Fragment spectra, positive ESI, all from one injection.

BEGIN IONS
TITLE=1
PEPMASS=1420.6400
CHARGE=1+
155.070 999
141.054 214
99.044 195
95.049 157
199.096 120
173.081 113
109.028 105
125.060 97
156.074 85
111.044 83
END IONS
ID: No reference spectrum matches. No confident formula. Low-mass fragments fit 155.070 C8H11O3+, 141.054 C7H9O3+, 125.060 C7H9O2+, 111.044 C6H7O2+, 109.028 C6H5O2+, 99.044 C5H7O2+, 95.049 C6H7O+. RT = 5.7 min

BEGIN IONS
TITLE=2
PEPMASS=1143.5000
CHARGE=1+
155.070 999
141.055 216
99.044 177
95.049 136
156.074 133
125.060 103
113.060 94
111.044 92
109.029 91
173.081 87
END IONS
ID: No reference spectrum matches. No confident formula. Low-mass fragments fit 155.070 C8H11O3+, 141.055 C7H9O3+, 125.060 C7H9O2+, 113.060 C6H9O2+, 109.029 C6H5O2+, 99.044 C5H7O2+, 95.049 C6H7O+. RT = 5.8 min

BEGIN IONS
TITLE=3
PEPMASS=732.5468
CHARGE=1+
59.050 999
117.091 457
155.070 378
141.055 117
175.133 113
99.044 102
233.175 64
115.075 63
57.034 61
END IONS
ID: [M+NH4]+ of C36H74O13; best candidate, uncertain: PPG (12), CC(O)COC(C)COC(C)COC(C)COC(C)COC(C)COC(C)COC(C)COC(C)COC(C)COC(C)COC(C)CO. RT = 5.8 min.
Assigned peaks: 57.034 C3H5O+ | 59.050 C3H7O+ | 99.044 C5H7O2+ | 115.075 C6H11O2+ | 117.091 C6H13O2+ | 141.055 C7H9O3+ | 155.070 C8H11O3+ | 175.133 C9H19O3+ | 233.175 C12H25O4+
Candidates for C36H74O13 [M+NH4]+, with the chance of each: PPG (12), CC(O)COC(C)COC(C)COC(C)COC(C)COC(C)COC(C)COC(C)COC(C)COC(C)COC(C)COC(C)CO, p=0.52 | something else, p=0.48

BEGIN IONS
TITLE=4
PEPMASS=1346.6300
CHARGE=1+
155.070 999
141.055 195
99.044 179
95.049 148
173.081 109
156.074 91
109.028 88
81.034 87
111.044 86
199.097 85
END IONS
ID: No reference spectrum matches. No confident formula. Low-mass fragments fit 155.070 C8H11O3+, 141.055 C7H9O3+, 111.044 C6H7O2+, 109.028 C6H5O2+, 99.044 C5H7O2+, 95.049 C6H7O+, 81.034 C5H5O+. RT = 5.8 min

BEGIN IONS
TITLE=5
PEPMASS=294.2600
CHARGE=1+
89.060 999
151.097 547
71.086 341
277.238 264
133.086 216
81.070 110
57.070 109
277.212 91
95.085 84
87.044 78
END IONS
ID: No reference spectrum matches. No confident formula. Low-mass fragments fit 89.060 C4H9O2+, 87.044 C4H7O2+, 81.070 C6H9+, 71.086 C5H11+, 57.070 C4H9+. RT = 5.8 min

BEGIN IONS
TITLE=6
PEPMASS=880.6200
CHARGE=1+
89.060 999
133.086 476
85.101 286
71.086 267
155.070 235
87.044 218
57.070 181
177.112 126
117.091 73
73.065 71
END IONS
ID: C42H90NO17+; most likely C42H86O17 as [M+NH4]+. No structure assigned. RT = 6.0 min.
Assigned peaks: 57.070 C4H9+ | 71.086 C5H11+ | 73.065 C4H9O+ | 85.101 C6H13+ | 87.044 C4H7O2+ | 89.060 C4H9O2+ | 117.091 C6H13O2+ | 133.086 C6H13O3+ | 155.070 C8H11O3+ | 177.112 C8H17O4+
Candidates for C42H86O17 [M+NH4]+, with the chance of each: CCCCCCCCCCOCCOCCOCCOCCOCCOCCOCCOCCOCCOCCOCCOCCOCCOCCOCCOCCO, p=0.47 | something else, p=0.53

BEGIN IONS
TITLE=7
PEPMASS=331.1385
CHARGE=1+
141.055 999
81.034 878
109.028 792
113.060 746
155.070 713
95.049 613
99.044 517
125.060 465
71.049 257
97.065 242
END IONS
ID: Ion formula probably C15H23O8+. RT = 6.0 min.
Assigned peaks: 71.049 C4H7O+ | 81.034 C5H5O+ | 95.049 C6H7O+ | 97.065 C6H9O+ | 99.044 C5H7O2+ | 109.028 C6H5O2+ | 113.060 C6H9O2+ | 125.060 C7H9O2+ | 141.055 C7H9O3+ | 155.070 C8H11O3+

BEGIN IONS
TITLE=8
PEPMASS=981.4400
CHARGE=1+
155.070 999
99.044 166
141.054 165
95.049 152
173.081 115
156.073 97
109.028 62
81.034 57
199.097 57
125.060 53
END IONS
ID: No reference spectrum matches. No confident formula. Low-mass fragments fit 155.070 C8H11O3+, 141.054 C7H9O3+, 125.060 C7H9O2+, 109.028 C6H5O2+, 99.044 C5H7O2+, 95.049 C6H7O+, 81.034 C5H5O+. RT = 6.2 min

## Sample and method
Species: Homo sapiens
Acquired on: Q Exactive
Preparation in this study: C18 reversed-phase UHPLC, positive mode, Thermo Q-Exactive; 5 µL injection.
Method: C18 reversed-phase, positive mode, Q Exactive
Time: 19:00
Study: SEED - - part 1 Jan 2018
